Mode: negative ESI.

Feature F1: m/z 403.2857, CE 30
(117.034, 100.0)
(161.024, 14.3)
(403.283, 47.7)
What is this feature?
Ion C25H39O4-, likely [M-H]- of C25H40O4; structure open. Likely class: Benzene and substituted derivatives. (p = 0.98). Eluted at 8.2 min.
Fragment ions: 403.283 precursor; 161.024 C9H5O3-; 117.034 C8H5O-
Possible structures for C25H40O4 [M-H]- (probability): bis(2-ethylhexyl) 2-phenylpropanedioate, CCCCC(CC)COC(=O)C(C(=O)OCC(CC)CCCC)c1ccccc1 0.16; hexadecyl 3-(3,4-dihydroxyphenyl)prop-2-enoate, CCCCCCCCCCCCCCCCOC(=O)C=Cc1ccc(O)c(O)c1 0.11; bis(2-ethylhexyl) cyclohepta-1,3,6-triene-1,2-dicarboxylate, CCCCC(CC)COC(=O)C1=C(C(=O)OCC(CC)CCCC)C=CCC=C1 0.04; other 0.69

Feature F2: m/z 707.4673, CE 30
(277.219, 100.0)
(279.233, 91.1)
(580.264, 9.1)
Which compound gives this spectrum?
Ion formula probably C40H68O8P-. This scan alone may not settle the call. Eluted at 8.4 min.

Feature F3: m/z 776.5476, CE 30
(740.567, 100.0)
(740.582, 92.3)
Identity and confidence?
Probably HexCer 36:2;O3, C42H79NO9, as [M+Cl]-. Another ion of the same compound would help confirm this. (p = 0.86). Eluted at 8.4 min.
Fragment ions: 740.567 C42H78NO9-

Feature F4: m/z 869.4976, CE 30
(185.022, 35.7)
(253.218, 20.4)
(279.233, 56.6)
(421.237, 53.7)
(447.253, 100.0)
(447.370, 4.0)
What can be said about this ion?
Ion formula probably C43H79ClO13P-. Another ion of the same compound would help confirm this. (p = 0.75). Eluted at 8.1 min.
Fragment ions: 279.233 C18H31O2-; 253.218 C16H29O2-

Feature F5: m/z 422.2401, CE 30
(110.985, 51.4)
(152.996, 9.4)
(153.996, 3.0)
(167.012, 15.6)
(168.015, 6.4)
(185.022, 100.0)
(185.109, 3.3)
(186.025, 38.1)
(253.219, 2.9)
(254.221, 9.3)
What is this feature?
Ion C20H38O7P-, likely [M-H]- of C20H39O7P; structure open. Likely class: Glycerophospholipids. The selected precursor is its M+1 isotope peak. (p = 0.86). Eluted at 8.3 min.

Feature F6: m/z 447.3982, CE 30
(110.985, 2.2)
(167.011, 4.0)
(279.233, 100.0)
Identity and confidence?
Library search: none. Formula candidates: C28H51N2O2- 0.14. The spectrum may be mixed. Eluted at 8.1 min.

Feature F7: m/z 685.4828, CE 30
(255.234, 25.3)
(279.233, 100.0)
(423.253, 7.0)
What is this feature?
Ion C38H70O8P-, likely [M-H]- of C38H71O8P; structure open. Likely class: Glycerophospholipids. (p = 0.98). Eluted at 8.1 min.
Fragment ions: 279.233 C18H31O2-; 255.234 C16H31O2-
Possible structures for C38H71O8P [M-H]- (probability): CCCCCC=CCC=CCCCCCCCC(=O)OCC(COP(=O)(O)OC)OC(=O)CCCCCCCCCCCCCCC (in silico) 0.13; CCCCCCC=CCCCCCCCC(=O)OCC(COP(=O)(O)OC)OC(=O)CCCCCCCC=CCCCCCCCC 0.11; CCCCCCCC=CCCCCCCCC(=O)OCC(COP(=O)(O)OC)OC(=O)CCCCCCCC=CCCCCCCC 0.04; other 0.72

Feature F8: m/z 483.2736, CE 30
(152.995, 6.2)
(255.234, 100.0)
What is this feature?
Tentatively the lipid LPG 16:0 (C22H45O9P, [M-H]-). (p = 0.65). Eluted at 8.2 min.
Fragment ions: 255.234 C16H31O2-; 152.995 C3H6O5P-

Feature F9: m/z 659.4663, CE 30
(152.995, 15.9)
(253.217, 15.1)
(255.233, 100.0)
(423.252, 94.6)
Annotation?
[M-H]- of C36H69O8P; a weak lead is CCCCCCC=CCCCCCCCC(=O)OC(COC(=O)CCCCCCCCCCCCCCC)COP(=O)(O)OC or something close to it. Likely class: Glycerophospholipids. (p = 0.54). Eluted at 8.4 min.
Fragment ions: 423.252 C20H40O7P-; 255.233 C16H31O2-; 253.217 C16H29O2-; 152.995 C3H6O5P-
Possible structures for C36H69O8P [M-H]- (probability): CCCCCCC=CCCCCCCCC(=O)OC(COC(=O)CCCCCCCCCCCCCCC)COP(=O)(O)OC 0.54; other 0.46

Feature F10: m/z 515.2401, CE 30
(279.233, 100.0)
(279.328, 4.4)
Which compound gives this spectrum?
Ion C23H41NaO9P-, likely [M-H+HCOONa]- of C22H41O7P; structure open. Another ion of the same compound would help confirm this. (p = 0.75). Eluted at 8.0 min.
Fragment ions: 279.233 C18H31O2-

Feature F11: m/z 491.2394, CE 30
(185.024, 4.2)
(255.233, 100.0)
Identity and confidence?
Ion formula probably C21H41NaO9P-. Another ion of the same compound would help confirm this. (p = 0.86). Eluted at 8.3 min.
Fragment ions: 255.233 C16H31O2-

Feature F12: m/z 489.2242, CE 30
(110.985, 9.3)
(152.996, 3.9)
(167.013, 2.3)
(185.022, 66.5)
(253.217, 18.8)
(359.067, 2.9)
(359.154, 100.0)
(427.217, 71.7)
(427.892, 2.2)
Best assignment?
Ion formula probably C21H39NaO9P-. Another ion of the same compound would help confirm this. Some main peaks are unassigned, so the spectrum may be mixed. Eluted at 8.1 min.

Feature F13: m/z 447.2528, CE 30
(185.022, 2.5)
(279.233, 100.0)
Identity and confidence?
[M-H]- of C22H41O7P; a weak lead is CCCCCC=CCC=CCCCCCCCC(=O)OCC(O)COP(=O)(O)OC or something close to it. Likely class: Glycerophospholipids. (p = 0.56). Eluted at 8.0 min.
Fragment ions: 279.233 C18H31O2-
Possible structures for C22H41O7P [M-H]- (probability): CCCCCC=CCC=CCCCCCCCC(=O)OCC(O)COP(=O)(O)OC 0.56; CCCCCC=CCC=CCCCCCCCC(=O)OC(CO)COP(=O)(O)OC (in silico) 0.06; other 0.38

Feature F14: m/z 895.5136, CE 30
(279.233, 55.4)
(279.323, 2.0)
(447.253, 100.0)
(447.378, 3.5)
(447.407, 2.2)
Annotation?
Ion formula probably C44H81O14P2-. (p = 0.60). Eluted at 8.0 min.
Fragment ions: 279.233 C18H31O2-

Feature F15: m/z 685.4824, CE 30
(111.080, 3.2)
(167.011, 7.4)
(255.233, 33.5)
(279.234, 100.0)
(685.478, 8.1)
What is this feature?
The ion is C38H70O8P-. Eluted at 8.3 min.

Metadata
Organism or sample type: Ipomoea batatas
Instrument: Shimadzu LCMS-9030
Study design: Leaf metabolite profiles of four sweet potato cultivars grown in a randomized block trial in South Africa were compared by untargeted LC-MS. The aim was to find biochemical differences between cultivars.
Extract: 80% methanol
Material: leaves
Method: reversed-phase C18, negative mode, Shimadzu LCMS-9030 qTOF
Strain: Blesbok
Sample metadata: sample source: leaves Biological Replication
Title: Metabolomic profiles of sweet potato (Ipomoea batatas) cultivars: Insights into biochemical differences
